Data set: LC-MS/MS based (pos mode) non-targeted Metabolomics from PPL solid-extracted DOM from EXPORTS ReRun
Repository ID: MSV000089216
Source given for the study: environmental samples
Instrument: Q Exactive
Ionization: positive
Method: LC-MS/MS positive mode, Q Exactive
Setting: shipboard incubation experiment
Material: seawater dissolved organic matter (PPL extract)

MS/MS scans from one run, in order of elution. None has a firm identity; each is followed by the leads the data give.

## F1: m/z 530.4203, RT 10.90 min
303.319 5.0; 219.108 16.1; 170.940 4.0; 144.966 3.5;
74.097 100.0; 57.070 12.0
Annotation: Best ion formula, uncertain: C33H56NO4+. (p = 0.57).
Peak formulas, by exact mass: m/z 57.070 C4H9+; m/z 74.097 C4H12N+

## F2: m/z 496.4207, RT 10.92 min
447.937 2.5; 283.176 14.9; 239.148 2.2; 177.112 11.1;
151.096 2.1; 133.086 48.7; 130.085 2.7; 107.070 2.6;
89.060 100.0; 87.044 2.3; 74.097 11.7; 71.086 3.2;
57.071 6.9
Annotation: C26H58NO7+; most likely C26H54O7 as [M+NH4]+. No structure assigned. (p = 0.89).
Peak formulas, by exact mass: m/z 57.071 C4H9+; m/z 283.176 C12H27O7+
Ranked candidates for C26H54O7 [M+NH4]+: 30% 3,6,9,12,15,18-Hexaoxadotriacontan-1-ol, CCCCCCCCCCCCCCOCCOCCOCCOCCOCCOCCO; 7% CCCCCCCCCCCCC(C)OCCOCCOCCOCCOCCOCCO (in silico); 63% something else

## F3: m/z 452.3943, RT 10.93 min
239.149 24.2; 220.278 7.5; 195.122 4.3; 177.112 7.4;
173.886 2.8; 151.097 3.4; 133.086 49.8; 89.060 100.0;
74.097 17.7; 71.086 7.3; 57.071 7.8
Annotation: [M+NH4]+ of C24H50O6; a weak lead is CCCCCCCCCCCCCCOCCOCCOCCOCCOCCO or something close to it. (p = 0.52).
Peak formulas, by exact mass: m/z 57.071 C4H9+; m/z 71.086 C5H11+; m/z 195.122 C8H19O5+; m/z 239.149 C10H23O6+
Ranked candidates for C24H50O6 [M+NH4]+: 52% CCCCCCCCCCCCCCOCCOCCOCCOCCOCCO; 48% something else

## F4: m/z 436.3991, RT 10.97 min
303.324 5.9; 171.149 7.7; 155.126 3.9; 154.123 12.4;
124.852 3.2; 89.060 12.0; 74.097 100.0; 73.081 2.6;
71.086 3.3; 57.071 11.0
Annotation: Composition C24H54NO5+; not identified further. Likely class: Organooxygen compounds. A better scan would help confirm this. (p = 0.97).
Peak formulas, by exact mass: m/z 57.071 C4H9+; m/z 154.123 C9H16NO+

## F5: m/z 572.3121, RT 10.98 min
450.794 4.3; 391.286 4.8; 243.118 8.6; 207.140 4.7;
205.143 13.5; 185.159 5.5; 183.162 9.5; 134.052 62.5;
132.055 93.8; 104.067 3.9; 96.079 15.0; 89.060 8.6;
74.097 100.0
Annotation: Low-mass fragments fit 89.060 C4H9O2+, 74.097 C4H12N+.

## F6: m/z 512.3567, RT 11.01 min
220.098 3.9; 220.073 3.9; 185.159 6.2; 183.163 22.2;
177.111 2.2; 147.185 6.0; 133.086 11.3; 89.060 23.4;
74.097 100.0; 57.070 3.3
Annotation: Low-mass fragments fit 133.086 C6H13O3+, 89.060 C4H9O2+. Often a marker: 89.060 (polyethylene glycol unit); isomers are possible.

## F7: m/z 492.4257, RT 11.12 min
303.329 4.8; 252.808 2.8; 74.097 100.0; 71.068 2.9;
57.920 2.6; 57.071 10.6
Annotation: Best ion formula, uncertain: C27H58NO6+. This ion alone may not settle the call. (p = 0.65).
Peak formulas, by exact mass: m/z 57.071 C4H9+; m/z 74.097 C4H12N+

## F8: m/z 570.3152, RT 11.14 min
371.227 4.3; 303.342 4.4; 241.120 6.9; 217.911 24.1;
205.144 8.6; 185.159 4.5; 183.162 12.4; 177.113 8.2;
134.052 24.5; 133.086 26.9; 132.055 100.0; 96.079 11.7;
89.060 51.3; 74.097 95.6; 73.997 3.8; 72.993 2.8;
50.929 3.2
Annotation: Low-mass fragments fit 133.086 C6H13O3+, 89.060 C4H9O2+, 74.097 C4H12N+. Often a marker: 133.086 (polyethylene glycol unit), 89.060 (polyethylene glycol unit); isomers are possible. Formula candidates: C27H50NNaO8P+ 0.13.
